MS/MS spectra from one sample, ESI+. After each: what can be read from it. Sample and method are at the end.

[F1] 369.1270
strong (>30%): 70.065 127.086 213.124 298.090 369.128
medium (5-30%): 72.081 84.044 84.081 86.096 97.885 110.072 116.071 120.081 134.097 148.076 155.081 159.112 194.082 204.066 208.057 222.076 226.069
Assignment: C14H22N2NaO8+; most likely C14H22N2O8 as [M+Na]+. No structure assigned. (p = 0.71). RT = 2.4 min.
Peak assignments: 369.128 C14H22N2NaO8+ precursor; 298.090 C11H17NNaO7+ (loss of C3H5NO); 226.069 C8H13NNaO5+ (loss of C6H9NO3); 222.076 C11H12NO4+ (loss of C3H10NNaO4); 213.124 C10H17N2O3+ (loss of C4H5NaO5); 208.057 C8H11NNaO4+ (loss of C6H11NO4); 204.066 C11H10NO3+ (loss of C3H12NNaO5); 194.082 C10H12NO3+ (loss of C4H10NNaO5); 159.112 C7H15N2O2+; 155.081 C7H11N2O2+; 148.076 C9H10NO+; 134.097 C9H12N+; 127.086 C6H11N2O+; 120.081 C8H10N+; 116.071 C5H10NO2+; 86.096 C5H12N+; 84.081 C5H10N+; 84.044 C4H6NO+; 72.081 C4H10N+; 70.065 C4H8N+
Chance of each structure for C14H22N2O8 [M+Na]+: 17% (anNAM)-A, CC(=O)NC1C2OCC(O2)C(O)C1OC(C)C(=O)NC(C)C(=O)O (in silico); 83% other

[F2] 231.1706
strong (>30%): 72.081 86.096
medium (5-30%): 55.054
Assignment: Tentatively ValylIsoleucine, CCC(C)C(NC(=O)C(N)C(C)C)C(=O)O or a related isomer (C11H22N2O3, [M+H]+). (p = 0.55). RT = 2.4 min.
Peak assignments: 86.096 C5H12N+ (loss of C6H11NO3); 72.081 C4H10N+ (loss of C7H13NO3); 55.054 C4H7+ (loss of C7H16N2O3)

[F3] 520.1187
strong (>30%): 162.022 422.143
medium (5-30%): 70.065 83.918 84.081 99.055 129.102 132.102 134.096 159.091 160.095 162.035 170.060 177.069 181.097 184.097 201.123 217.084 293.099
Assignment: Low-mass fragments fit 159.091 C10H11N2+, 134.096 C9H12N+, 132.102 C6H14NO2+, 129.102 C6H13N2O+, 99.055 C4H7N2O+, 84.081 C5H10N+, 70.065 C4H8N+. Possible markers: 70.065 (proline immonium). Tentative formulas, best first: C16H23N7O11P+ 0.12. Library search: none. RT = 2.4 min

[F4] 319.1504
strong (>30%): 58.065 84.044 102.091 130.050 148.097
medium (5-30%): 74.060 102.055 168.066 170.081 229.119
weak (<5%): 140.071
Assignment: C13H23N2O7+; most likely C13H22N2O7 as [M+H]+. No structure assigned. (p = 0.88). RT = 2.5 min.
Peak assignments: 229.119 C10H17N2O4+ (loss of C3H6O3); 170.081 C8H12NO3+ (loss of C5H11NO4); 168.066 C8H10NO3+ (loss of C5H13NO4); 148.097 C6H14NO3+ (loss of C7H9NO4); 140.071 C7H10NO2+ (loss of C6H13NO5); 130.050 C5H8NO3+ (loss of C8H15NO4); 102.091 C5H12NO+; 102.055 C4H8NO2+; 84.044 C4H6NO+; 74.060 C3H8NO+; 58.065 C3H8N+

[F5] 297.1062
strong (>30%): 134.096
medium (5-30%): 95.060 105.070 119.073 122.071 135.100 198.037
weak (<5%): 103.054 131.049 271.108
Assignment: C11H18N2NaO6+; most likely C11H18N2O6 as [M+Na]+. No structure assigned. Likely class: Carboxylic acids and derivatives. This ion alone may not settle the call. (p = 0.84). RT = 2.5 min.
Peak assignments: 198.037 C6H9NNaO5+ (loss of C5H9NO); 134.096 C9H12N+ (loss of C2H6NNaO6); 131.049 C9H7O+ (loss of C2H11N2NaO5); 119.073 C8H9N+•; 105.070 C8H9+ (loss of C3H9N2NaO6); 103.054 C8H7+ (loss of C3H11N2NaO6); 95.060 C5H7N2+

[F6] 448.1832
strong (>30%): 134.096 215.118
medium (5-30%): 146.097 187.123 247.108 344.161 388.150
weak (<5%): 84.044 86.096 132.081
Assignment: Low-mass fragments fit 146.097 C10H12N+, 134.096 C9H12N+. No confident formula. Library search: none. RT = 2.6 min

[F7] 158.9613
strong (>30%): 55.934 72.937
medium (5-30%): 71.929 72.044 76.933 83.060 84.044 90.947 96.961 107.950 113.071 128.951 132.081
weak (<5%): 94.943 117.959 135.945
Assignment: Likely inorganic or metal-containing ion. (p = 0.80). RT = 2.4 min

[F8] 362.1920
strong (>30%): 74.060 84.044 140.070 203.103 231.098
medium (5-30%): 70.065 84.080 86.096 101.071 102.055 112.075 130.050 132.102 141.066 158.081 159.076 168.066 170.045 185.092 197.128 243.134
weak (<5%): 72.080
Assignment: Tentatively Thr-Glu-Ile, CCC(C)C(NC(=O)C(CCC(=O)O)NC(=O)C(N)C(C)O)C(=O)O or a related isomer (C15H27N3O7, [M+H]+). (p = 0.51). RT = 2.6 min.
Peak assignments: 243.134 C11H19N2O4+ (loss of C4H9NO3); 231.098 C9H15N2O5+ (loss of C6H13NO2); 203.103 C8H15N2O4+ (loss of C7H13NO3); 197.128 C10H17N2O2+ (loss of C5H11NO5); 185.092 C8H13N2O3+ (loss of C7H15NO4); 170.045 C7H8NO4+ (loss of C8H20N2O3); 168.066 C8H10NO3+ (loss of C7H18N2O4); 159.076 C6H11N2O3+; 158.081 C7H12NO3+; 141.066 C6H9N2O2+; 140.070 C7H10NO2+; 132.102 C6H14NO2+; 130.050 C5H8NO3+; 112.075 C6H10NO+; 102.055 C4H8NO2+; 101.071 C4H9N2O+; 86.096 C5H12N+; 84.080 C5H10N+; 84.044 C4H6NO+; 74.060 C3H8NO+; 72.080 C4H10N+; 70.065 C4H8N+
Chance of each structure for C15H27N3O7 [M+H]+: 25% Thr-Glu-Leu, CC(C)CC(NC(=O)C(CCC(=O)O)NC(=O)C(N)C(C)O)C(=O)O; 9% Thr-Glu-Ile, CCC(C)C(NC(=O)C(CCC(=O)O)NC(=O)C(N)C(C)O)C(=O)O; 66% other

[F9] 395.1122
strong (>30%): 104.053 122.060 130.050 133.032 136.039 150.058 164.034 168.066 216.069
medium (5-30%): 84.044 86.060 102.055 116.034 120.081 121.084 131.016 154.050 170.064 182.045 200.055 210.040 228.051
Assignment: Tentative formulas, best first: C14H23N2O9S+ 0.81. If right, neutral C14H22N2O9S, [M+H]+. Under C14H23N2O9S+: fragment formulas: 228.051 C9H10NO6+, 216.069 C9H14NO3S+, 210.040 C9H8NO5+, 200.055 C8H10NO5+, 182.045 C8H8NO4+, 170.064 C8H12NOS+, 168.066 C8H10NO3+, 164.034 C8H6NO3+, 154.050 C7H8NO3+, 150.058 C5H12NO2S+, 136.039 C7H6NO2+, 133.032 C5H9O2S+, 131.016 C5H7O2S+, 130.050 C5H8NO3+, 122.060 C7H8NO+, 120.081 C8H10N+, 116.034 C4H6NO3+, 104.053 C4H10NS+, 102.055 C4H8NO2+, 86.060 C4H8NO+, 84.044 C4H6NO+. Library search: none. RT = 2.5 min

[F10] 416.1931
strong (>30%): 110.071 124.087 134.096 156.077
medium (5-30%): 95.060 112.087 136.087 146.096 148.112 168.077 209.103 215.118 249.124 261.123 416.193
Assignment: C20H26N5O5+; most likely C20H25N5O5 as [M+H]+. No structure assigned. (p = 0.73). RT = 2.4 min.
Peak assignments: 416.193 C20H26N5O5+ precursor; 261.123 C14H17N2O3+ (loss of C6H9N3O2); 249.124 C13H17N2O3+ (loss of C7H9N3O2); 215.118 C13H15N2O+; 209.103 C9H13N4O2+; 168.077 C7H10N3O2+; 156.077 C6H10N3O2+; 148.112 C10H14N+; 146.096 C10H12N+; 136.087 C7H10N3+; 134.096 C9H12N+; 124.087 C6H10N3+; 112.087 C5H10N3+; 110.071 C5H8N3+; 95.060 C5H7N2+

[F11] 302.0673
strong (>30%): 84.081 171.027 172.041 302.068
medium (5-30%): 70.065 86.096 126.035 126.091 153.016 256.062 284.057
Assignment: Ion formula probably C10H17NNaO6S+. (p = 0.51). RT = 2.6 min.
Peak assignments: 302.068 C10H17NNaO6S+ precursor; 284.057 C10H15NNaO5S+ (loss of H2O); 256.062 C9H15NNaO4S+ (loss of CH2O2); 172.041 C5H11NNaO2S+ (loss of C5H6O4); 171.027 C5H8NaO5+ (loss of C5H9NOS); 153.016 C5H6NaO4+ (loss of C5H11NO2S); 126.091 C7H12NO+ (loss of C3H5NaO5S); 126.035 C4H9NNaS+ (loss of C6H8O6); 86.096 C5H12N+; 84.081 C5H10N+; 70.065 C4H8N+

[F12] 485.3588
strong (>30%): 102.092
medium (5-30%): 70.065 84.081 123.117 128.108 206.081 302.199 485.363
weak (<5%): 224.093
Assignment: Likely CC1(C)CC(OC(=O)CCC(=O)OC2CC(C)(C)N(CCO)C(C)(C)C2)CC(C)(C)N1CCO (C26H48N2O6, [M+H]+). (p = 0.71). RT = 2.4 min.
Peak assignments: 485.363 C26H49N2O6+ precursor; 206.081 C11H12NO3+; 123.117 C9H15+; 102.092 C5H12NO+; 84.081 C5H10N+ tetrahydropyridinium (piperidine type); 70.065 C4H8N+
Chance of each structure for C26H48N2O6 [M+H]+: 71% CC1(C)CC(OC(=O)CCC(=O)OC2CC(C)(C)N(CCO)C(C)(C)C2)CC(C)(C)N1CCO; 4% CCON1C(C)(C)CC(OC(=O)CCC(=O)OC2CC(C)(C)N(OCC)C(C)(C)C2)CC1(C)C; 25% other

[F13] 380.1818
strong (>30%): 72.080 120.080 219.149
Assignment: Tentatively Val-Phe-Asp, CC(C)C(N)C(=O)NC(Cc1ccccc1)C(=O)NC(CC(=O)O)C(=O)O or a related isomer (C18H25N3O6, [M+H]+). (p = 0.63). RT = 2.5 min.
Peak assignments: 219.149 C13H19N2O+ (loss of C5H7NO5); 120.080 C8H10N+; 72.080 C4H10N+
Chance of each structure for C18H25N3O6 [M+H]+: 63% Val-Phe-Asp, CC(C)C(N)C(=O)NC(Cc1ccccc1)C(=O)NC(CC(=O)O)C(=O)O; 37% other

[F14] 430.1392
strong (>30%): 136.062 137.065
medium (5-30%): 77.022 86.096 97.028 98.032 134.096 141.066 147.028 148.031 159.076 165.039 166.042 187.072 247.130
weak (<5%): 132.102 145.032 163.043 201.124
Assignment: C16H24N5O7S+; most likely C16H23N5O7S as [M+H]+. No structure assigned. This scan alone may not settle the call. (p = 0.84). RT = 2.5 min.
Peak assignments: 187.072 C7H11N2O4+; 165.039 C5H9O6+; 163.043 C6H11O3S+; 159.076 C6H11N2O3+; 145.032 C6H9O2S+; 141.066 C6H9N2O2+; 136.062 C5H6N5+; 134.096 C9H12N+; 132.102 C6H14NO2+; 97.028 C5H5O2+; 86.096 C5H12N+
Chance of each structure for C16H23N5O7S [M+H]+: 16% CSCC1OC(n2cnc3c(NC4OC(CO)C(O)C4O)ncnc32)C(O)C1O (in silico); 84% other

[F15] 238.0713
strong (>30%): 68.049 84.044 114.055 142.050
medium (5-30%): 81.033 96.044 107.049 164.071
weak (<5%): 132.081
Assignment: Tentatively O=C(CN1C(=O)CCC1C(=O)O)c1ccco1 (C11H11NO5, [M+H]+). (p = 0.53). RT = 2.5 min.
Peak assignments: 164.071 C9H10NO2+ (loss of C2H2O3); 142.050 C6H8NO3+ (loss of C5H4O2); 132.081 C9H10N+ (loss of C2H2O5); 114.055 C5H8NO2+ (loss of C6H4O3); 107.049 C7H7O+ (loss of C4H5NO4); 96.044 C5H6NO+ (loss of C6H6O4); 84.044 C4H6NO+ (loss of C7H6O4); 81.033 C5H5O+ (loss of C6H7NO4); 68.049 C4H6N+ (loss of C7H6O5)
Chance of each structure for C11H11NO5 [M+H]+: 53% O=C(CN1C(=O)CCC1C(=O)O)c1ccco1; 47% other

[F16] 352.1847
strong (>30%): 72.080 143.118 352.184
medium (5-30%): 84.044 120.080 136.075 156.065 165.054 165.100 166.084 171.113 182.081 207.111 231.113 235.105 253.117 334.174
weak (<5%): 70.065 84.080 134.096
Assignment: C15H27N3NaO5+; most likely C15H27N3O5 as [M+Na]+. No structure assigned. This ion alone may not settle the call. (p = 0.80). RT = 2.4 min.
Peak assignments: 352.184 C15H27N3NaO5+ precursor; 334.174 C15H25N3NaO4+ (loss of H2O); 253.117 C12H17N2O4+ (loss of C3H10NNaO); 235.105 C10H16N2NaO3+ (loss of C5H11NO2); 231.113 C13H15N2O2+ (loss of C2H12NNaO3); 207.111 C9H16N2NaO2+ (loss of C6H11NO3); 182.081 C9H12NO3+ (loss of C6H15N2NaO2); 171.113 C8H15N2O2+ (loss of C7H12NNaO3); 166.084 C7H13NNaO2+ (loss of C8H14N2O3); 165.100 C7H14N2NaO+ (loss of C8H13NO4); 165.054 C9H9O3+ (loss of C6H18N3NaO2); 156.065 C7H10NO3+ (loss of C8H17N2NaO2); 143.118 C7H15N2O+; 136.075 C8H10NO+; 134.096 C9H12N+; 120.080 C8H10N+; 84.080 C5H10N+; 84.044 C4H6NO+; 72.080 C4H10N+; 70.065 C4H8N+

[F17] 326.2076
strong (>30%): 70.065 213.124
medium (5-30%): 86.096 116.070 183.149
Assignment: Tentatively Ile-Pro-Pro, CCC(C)C(N)C(=O)N1CCCC1C(=O)N1CCCC1C(=O)O or a related isomer (C16H27N3O4, [M+H]+). Likely class: Polypeptides. (p = 0.57). RT = 2.4 min.
Peak assignments: 213.124 C10H17N2O3+ (loss of C6H11NO); 183.149 C10H19N2O+ (loss of C6H9NO3); 116.070 C5H10NO2+; 86.096 C5H12N+; 70.065 C4H8N+
Chance of each structure for C16H27N3O4 [M+H]+: 57% Ile-Pro-Pro, CCC(C)C(N)C(=O)N1CCCC1C(=O)N1CCCC1C(=O)O; 13% Leu-Pro-Pro, CC(C)CC(N)C(=O)N1CCCC1C(=O)N1CCCC1C(=O)O; 30% other

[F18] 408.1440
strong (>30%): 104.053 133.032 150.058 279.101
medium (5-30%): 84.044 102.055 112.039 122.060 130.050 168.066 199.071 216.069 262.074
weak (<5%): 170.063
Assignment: Tentatively gamma-Glutamyl-gamma-glutamyl-methionine, CSCCC(NC(=O)CCC(NC(=O)CCC(N)C(=O)O)C(=O)O)C(=O)O (C15H25N3O8S, [M+H]+). Likely class: Carboxylic acids and derivatives. (p = 0.53). RT = 2.6 min.
Peak assignments: 279.101 C10H19N2O5S+ (loss of C5H7NO3); 262.074 C10H16NO5S+ (loss of C5H10N2O3); 216.069 C9H14NO3S+ (loss of C6H12N2O5); 199.071 C8H11N2O4+; 170.063 C8H12NOS+; 168.066 C8H10NO3+; 150.058 C5H12NO2S+; 133.032 C5H9O2S+; 130.050 C5H8NO3+; 122.060 C7H8NO+; 112.039 C5H6NO2+; 104.053 C4H10NS+; 102.055 C4H8NO2+; 84.044 C4H6NO+
Chance of each structure for C15H25N3O8S [M+H]+: 53% gamma-Glutamyl-gamma-glutamyl-methionine, CSCCC(NC(=O)CCC(NC(=O)CCC(N)C(=O)O)C(=O)O)C(=O)O; 47% other

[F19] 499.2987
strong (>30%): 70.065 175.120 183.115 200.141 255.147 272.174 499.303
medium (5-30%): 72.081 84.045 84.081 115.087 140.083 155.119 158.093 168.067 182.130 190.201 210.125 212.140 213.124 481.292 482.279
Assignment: Low-mass fragments fit 158.093 C6H12N3O2+, 115.087 C5H11N2O+, 84.081 C5H10N+, 84.045 C4H6NO+, 72.081 C4H10N+, 70.065 C4H8N+. Possible markers: 84.045 (glutamate or glutamine fragment), 70.065 (proline immonium). No confident formula. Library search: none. RT = 2.4 min

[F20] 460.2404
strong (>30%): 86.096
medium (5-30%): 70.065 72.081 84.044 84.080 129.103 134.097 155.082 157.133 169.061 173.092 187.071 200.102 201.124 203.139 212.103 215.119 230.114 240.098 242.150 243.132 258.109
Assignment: Ion formula probably C19H34N5O8+. This spectrum alone may not be enough to confirm it. (p = 0.70). RT = 2.4 min.
Peak assignments: 258.109 C10H16N3O5+; 242.150 C11H20N3O3+; 240.098 C10H14N3O4+; 215.119 C13H15N2O+; 212.103 C9H14N3O3+; 203.139 C9H19N2O3+; 200.102 C8H14N3O3+; 187.071 C7H11N2O4+; 173.092 C7H13N2O3+; 169.061 C7H9N2O3+; 157.133 C8H17N2O+; 155.082 C7H11N2O2+; 134.097 C9H12N+; 129.103 C6H13N2O+; 86.096 C5H12N+; 84.080 C5H10N+; 84.044 C4H6NO+; 72.081 C4H10N+; 70.065 C4H8N+

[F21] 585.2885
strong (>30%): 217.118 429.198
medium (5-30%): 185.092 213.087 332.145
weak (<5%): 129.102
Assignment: No confident formula. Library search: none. RT = 2.5 min

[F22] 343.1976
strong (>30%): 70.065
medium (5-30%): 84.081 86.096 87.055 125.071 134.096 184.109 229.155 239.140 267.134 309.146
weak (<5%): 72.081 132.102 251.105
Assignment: Tentatively Asn-Pro-Ile, CCC(C)C(NC(=O)C1CCCN1C(=O)C(N)CC(N)=O)C(=O)O or a related isomer (C15H26N4O5, [M+H]+). (p = 0.52). RT = 2.4 min.
Peak assignments: 267.134 C13H19N2O4+ (loss of C2H8N2O); 239.140 C12H19N2O3+ (loss of C3H8N2O2); 229.155 C11H21N2O3+ (loss of C4H6N2O2); 134.096 C9H12N+; 132.102 C6H14NO2+; 125.071 C6H9N2O+; 87.055 C3H7N2O+; 86.096 C5H12N+; 84.081 C5H10N+; 72.081 C4H10N+; 70.065 C4H8N+
Chance of each structure for C15H26N4O5 [M+H]+: 14% Asn-Pro-Ile, CCC(C)C(NC(=O)C1CCCN1C(=O)C(N)CC(N)=O)C(=O)O; 8% Asn-Pro-Leu, CC(C)CC(NC(=O)C1CCCN1C(=O)C(N)CC(N)=O)C(=O)O; 78% other

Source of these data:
Source: Amycolatopsis japonicum
MS platform: Orbitrap ID-X
Preparation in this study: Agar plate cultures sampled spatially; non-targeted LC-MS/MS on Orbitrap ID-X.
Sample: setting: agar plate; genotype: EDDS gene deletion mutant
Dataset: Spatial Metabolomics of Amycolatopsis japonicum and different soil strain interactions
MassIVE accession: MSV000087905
